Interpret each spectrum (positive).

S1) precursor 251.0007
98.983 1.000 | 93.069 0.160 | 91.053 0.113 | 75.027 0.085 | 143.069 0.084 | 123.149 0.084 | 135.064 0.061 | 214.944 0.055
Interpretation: Tentatively Bis-(1-chloro-2-propyl) phosphate, CC(CCl)OP(=O)(O)OC(C)CCl (C6H13Cl2O4P, [M+H]+). Observed at 390 s.
Structure candidates for C6H13Cl2O4P [M+H]+, most likely first: Bis-(1-chloro-2-propyl) phosphate, CC(CCl)OP(=O)(O)OC(C)CCl: 0.60 | none of these: 0.40

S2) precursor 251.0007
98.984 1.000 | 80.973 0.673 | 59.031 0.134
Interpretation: Tentatively Bis-(1-chloro-2-propyl) phosphate, CC(CCl)OP(=O)(O)OC(C)CCl (C6H13Cl2O4P, [M+H]+). Class: Organic phosphoric acids and derivatives. Observed at 390 s.
Structure candidates for C6H13Cl2O4P [M+H]+, most likely first: Bis-(1-chloro-2-propyl) phosphate, CC(CCl)OP(=O)(O)OC(C)CCl: 0.59 | none of these: 0.41

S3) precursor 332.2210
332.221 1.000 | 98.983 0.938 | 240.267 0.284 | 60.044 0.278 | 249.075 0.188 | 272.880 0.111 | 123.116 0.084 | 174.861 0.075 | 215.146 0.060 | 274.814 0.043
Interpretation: Small ions: 123.116 C9H15+, 60.044 C2H6NO+. Observed at 390 s.

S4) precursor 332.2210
98.984 1.000 | 80.056 0.225 | 80.973 0.129 | 58.064 0.092 C3H8N+ | 99.988 0.080 | 174.863 0.068 | 136.930 0.040
Interpretation: Tentative composition C18H31NNaO3+. This scan alone may not settle the call. Observed at 390 s.

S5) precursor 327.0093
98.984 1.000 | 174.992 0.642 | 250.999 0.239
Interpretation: Tentative composition C9H19Cl3O4P+. Observed at 391 s.
Structure candidates for C9H18Cl3O4P [M+H]+, most likely first: Tris(2-chloropropyl) phosphate, CC(Cl)COP(=O)(OCC(C)Cl)OCC(C)Cl: 0.39 | Tris(1-chloro-2-propyl)phosphate, CC(CCl)OP(=O)(OC(C)CCl)OC(C)CCl: 0.17 | bis(1-chloropropan-2-yl) 2-chloropropyl phosphate, CC(Cl)COP(=O)(OC(C)CCl)OC(C)CCl: 0.06 | 1-chloropropan-2-yl bis(2-chloropropyl) phosphate, CC(Cl)COP(=O)(OCC(C)Cl)OC(C)CCl: 0.04 | Tris(3-chloropropyl) phosphate, O=P(OCCCCl)(OCCCCl)OCCCCl: 0.04 | none of these: 0.30

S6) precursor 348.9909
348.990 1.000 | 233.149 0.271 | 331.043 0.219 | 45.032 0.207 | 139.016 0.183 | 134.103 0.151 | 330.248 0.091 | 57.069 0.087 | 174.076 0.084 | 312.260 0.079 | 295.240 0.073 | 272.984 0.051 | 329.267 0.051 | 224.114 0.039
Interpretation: Tentative composition C9H18Cl3NaO4P+. Another ion of the same compound would help confirm this. Observed at 391 s.

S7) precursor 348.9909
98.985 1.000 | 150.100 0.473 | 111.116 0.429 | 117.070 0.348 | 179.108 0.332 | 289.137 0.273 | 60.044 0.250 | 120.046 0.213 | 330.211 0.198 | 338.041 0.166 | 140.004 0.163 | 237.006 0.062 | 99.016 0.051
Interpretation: Tentative composition C9H18Cl3NaO4P+. Another ion of the same compound would help confirm this. Observed at 391 s.

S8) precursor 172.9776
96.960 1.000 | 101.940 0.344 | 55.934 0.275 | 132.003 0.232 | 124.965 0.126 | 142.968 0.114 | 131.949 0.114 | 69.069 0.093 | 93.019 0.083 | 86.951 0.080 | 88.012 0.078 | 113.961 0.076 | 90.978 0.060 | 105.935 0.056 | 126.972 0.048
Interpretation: Reads as inorganic or metal-containing ion. Observed at 391 s.

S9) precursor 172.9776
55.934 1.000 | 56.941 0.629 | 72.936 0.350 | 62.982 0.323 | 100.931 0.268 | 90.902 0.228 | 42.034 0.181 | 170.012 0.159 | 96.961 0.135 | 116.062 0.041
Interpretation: Reads as inorganic or metal-containing ion. Observed at 392 s.

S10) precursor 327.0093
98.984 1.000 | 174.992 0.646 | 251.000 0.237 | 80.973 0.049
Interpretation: Tentative composition C9H19Cl3O4P+. Observed at 392 s.
Structure candidates for C9H18Cl3O4P [M+H]+, most likely first: Tris(2-chloropropyl) phosphate, CC(Cl)COP(=O)(OCC(C)Cl)OCC(C)Cl: 0.39 | Tris(1-chloro-2-propyl)phosphate, CC(CCl)OP(=O)(OC(C)CCl)OC(C)CCl: 0.17 | bis(1-chloropropan-2-yl) 2-chloropropyl phosphate, CC(Cl)COP(=O)(OC(C)CCl)OC(C)CCl: 0.06 | 1-chloropropan-2-yl bis(2-chloropropyl) phosphate, CC(Cl)COP(=O)(OCC(C)Cl)OC(C)CCl: 0.04 | Tris(3-chloropropyl) phosphate, O=P(OCCCCl)(OCCCCl)OCCCCl: 0.04 | none of these: 0.30

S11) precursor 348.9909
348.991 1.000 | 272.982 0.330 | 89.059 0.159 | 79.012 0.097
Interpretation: Tentative composition C9H18Cl3NaO4P+. Another ion of the same compound would help confirm this. Observed at 392 s.

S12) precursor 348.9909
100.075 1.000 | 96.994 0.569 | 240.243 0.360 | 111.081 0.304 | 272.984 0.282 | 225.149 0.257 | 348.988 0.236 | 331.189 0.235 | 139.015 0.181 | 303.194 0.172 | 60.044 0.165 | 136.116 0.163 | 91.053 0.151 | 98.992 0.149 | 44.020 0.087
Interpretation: Tentative composition C9H18Cl3NaO4P+. Another ion of the same compound would help confirm this. Much of the strong signal is not assigned to this ion. Observed at 392 s.

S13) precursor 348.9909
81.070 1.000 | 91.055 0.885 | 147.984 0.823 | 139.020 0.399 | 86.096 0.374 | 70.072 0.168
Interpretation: Small ions: 86.096 C5H12N+, 81.070 C6H9+. Commonly read as 86.096 (leucine or isoleucine immonium), though other structures fit. Observed at 392 s.

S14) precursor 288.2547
88.074 1.000 | 70.065 0.537 C4H8N+ | 44.049 0.461 C2H6N+ | 57.069 0.374 C4H9+ | 106.085 0.280 | 42.033 0.188 C2H4N+ | 118.921 0.182 | 43.054 0.126 C3H7+ | 45.033 0.094 C2H5O+
Interpretation: Ion C16H34NO3+, likely [M+H]+ of C16H33NO3; structure open. Observed at 393 s.
Structure candidates for C16H33NO3 [M+H]+, most likely first: Lauryl diethanolamide, CCCCCCCCCCCC(=O)N(CCO)CCO: 0.33 | none of these: 0.67

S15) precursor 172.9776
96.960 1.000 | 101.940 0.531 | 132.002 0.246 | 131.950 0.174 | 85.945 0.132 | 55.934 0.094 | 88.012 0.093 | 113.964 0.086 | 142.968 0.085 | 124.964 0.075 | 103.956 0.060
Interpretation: Reads as inorganic or metal-containing ion. Observed at 393 s.

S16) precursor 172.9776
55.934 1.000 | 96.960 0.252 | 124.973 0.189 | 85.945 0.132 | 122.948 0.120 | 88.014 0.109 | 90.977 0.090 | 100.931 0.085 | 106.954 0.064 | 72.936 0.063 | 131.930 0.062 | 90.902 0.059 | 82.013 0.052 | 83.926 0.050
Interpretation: Reads as inorganic or metal-containing ion. Observed at 393 s.

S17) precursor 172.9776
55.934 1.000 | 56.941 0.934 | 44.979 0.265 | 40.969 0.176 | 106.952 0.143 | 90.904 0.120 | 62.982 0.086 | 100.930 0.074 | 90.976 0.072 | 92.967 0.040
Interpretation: Reads as inorganic or metal-containing ion. Observed at 394 s.

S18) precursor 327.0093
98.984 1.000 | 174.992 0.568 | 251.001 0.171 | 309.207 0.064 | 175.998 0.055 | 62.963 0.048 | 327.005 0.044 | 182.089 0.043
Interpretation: Tentative composition C9H19Cl3O4P+. Observed at 394 s.
Structure candidates for C9H18Cl3O4P [M+H]+, most likely first: Tris(2-chloropropyl) phosphate, CC(Cl)COP(=O)(OCC(C)Cl)OCC(C)Cl: 0.38 | Tris(1-chloro-2-propyl)phosphate, CC(CCl)OP(=O)(OC(C)CCl)OC(C)CCl: 0.17 | bis(1-chloropropan-2-yl) 2-chloropropyl phosphate, CC(Cl)COP(=O)(OC(C)CCl)OC(C)CCl: 0.06 | 1-chloropropan-2-yl bis(2-chloropropyl) phosphate, CC(Cl)COP(=O)(OCC(C)Cl)OC(C)CCl: 0.04 | Tris(3-chloropropyl) phosphate, O=P(OCCCCl)(OCCCCl)OCCCCl: 0.04 | none of these: 0.31

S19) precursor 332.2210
98.985 1.000 | 120.881 0.220 | 58.065 0.162 C3H8N+ | 74.061 0.137 | 207.037 0.095 | 200.188 0.063 | 274.259 0.045
Interpretation: Tentative composition C18H31NNaO3+. This scan alone may not settle the call. Observed at 394 s.

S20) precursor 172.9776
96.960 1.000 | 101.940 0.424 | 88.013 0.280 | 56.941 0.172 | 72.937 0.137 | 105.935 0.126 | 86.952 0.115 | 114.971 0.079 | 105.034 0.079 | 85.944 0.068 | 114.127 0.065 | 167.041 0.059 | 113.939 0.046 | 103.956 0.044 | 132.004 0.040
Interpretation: Reads as inorganic or metal-containing ion. Observed at 396 s.

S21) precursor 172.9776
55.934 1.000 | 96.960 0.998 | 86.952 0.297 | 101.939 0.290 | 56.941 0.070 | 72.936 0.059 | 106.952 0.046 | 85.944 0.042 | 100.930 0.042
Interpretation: Reads as inorganic or metal-containing ion. Observed at 396 s.

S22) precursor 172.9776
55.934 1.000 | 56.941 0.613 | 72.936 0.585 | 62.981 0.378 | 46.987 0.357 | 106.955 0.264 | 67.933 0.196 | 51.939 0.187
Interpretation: Reads as inorganic or metal-containing ion. Observed at 396 s.

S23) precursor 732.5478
117.091 1.000 C6H13O2+ | 59.049 0.619 C3H7O+ | 175.132 0.562 C9H19O3+ | 233.175 0.505 C12H25O4+ | 732.546 0.434 C36H78NO13+ (precursor) | 715.519 0.305 C36H75O13+ | 291.216 0.277 C15H31O5+ | 115.074 0.240 C6H11O2+ | 407.301 0.202 | 118.093 0.092 | 505.964 0.074 | 61.055 0.059 | 99.081 0.044 C6H11O+ | 157.121 0.044 C9H17O2+ | 119.094 0.041
Interpretation: Likely PPG (12), CC(O)COC(C)COC(C)COC(C)COC(C)COC(C)COC(C)COC(C)COC(C)COC(C)COC(C)COC(C)CO (C36H74O13, [M+NH4]+). Class: Organooxygen compounds. Observed at 397 s.
Structure candidates for C36H74O13 [M+NH4]+, most likely first: PPG (12), CC(O)COC(C)COC(C)COC(C)COC(C)COC(C)COC(C)COC(C)COC(C)COC(C)COC(C)COC(C)CO: 0.86 | none of these: 0.14

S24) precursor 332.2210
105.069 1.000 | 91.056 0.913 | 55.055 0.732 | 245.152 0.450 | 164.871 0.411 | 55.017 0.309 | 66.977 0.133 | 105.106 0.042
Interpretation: Tentative composition C18H31NNaO3+. This scan alone may not settle the call. Observed at 404 s.

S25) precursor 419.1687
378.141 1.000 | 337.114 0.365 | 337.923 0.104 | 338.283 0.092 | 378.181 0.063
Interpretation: Unknown. Observed at 405 s.

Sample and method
Mass spectrometer: 6545 Q-TOF LC/MS
Run type: blank
Title: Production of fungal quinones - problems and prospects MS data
